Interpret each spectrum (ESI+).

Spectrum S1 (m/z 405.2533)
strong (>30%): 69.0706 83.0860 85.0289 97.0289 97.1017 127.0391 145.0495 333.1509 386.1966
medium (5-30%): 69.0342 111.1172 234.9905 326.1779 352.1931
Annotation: Low-mass fragments fit 127.0391 C6H7O3+, 111.1172 C8H15+, 97.1017 C7H13+, 97.0289 C5H5O2+, 85.0289 C4H5O2+, 83.0860 C6H11+, 69.0706 C5H9+, 69.0342 C4H5O+. No confident formula. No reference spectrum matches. It comes off at 8.5 min.

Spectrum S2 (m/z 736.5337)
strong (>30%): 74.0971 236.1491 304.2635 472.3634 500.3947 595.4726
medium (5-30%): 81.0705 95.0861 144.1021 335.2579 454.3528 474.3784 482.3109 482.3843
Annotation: A weak lead: HexCer 34:2;O3, C40H75NO9, [M+Na]+. This ion alone may not settle the call. (p = 0.57). It comes off at 8.3 min.
Fragment ions: 74.0971 C4H12N+; 81.0705 C6H9+; 95.0861 C7H11+; 144.1021 C7H14NO2+; 236.1491 C10H22NO5+; 304.2635 C20H34NO+; 335.2579 C21H35O3+; 474.3784 C26H52NO6+

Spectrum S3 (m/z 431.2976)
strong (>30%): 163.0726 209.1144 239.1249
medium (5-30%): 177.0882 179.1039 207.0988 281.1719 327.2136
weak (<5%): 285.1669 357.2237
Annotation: Ranked ion formulas (unconfirmed): C21H44NaO7+ 0.09. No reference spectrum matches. It comes off at 8.1 min.

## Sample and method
Species: Miconia hispidula
MS platform: Orbitrap Fusion
Run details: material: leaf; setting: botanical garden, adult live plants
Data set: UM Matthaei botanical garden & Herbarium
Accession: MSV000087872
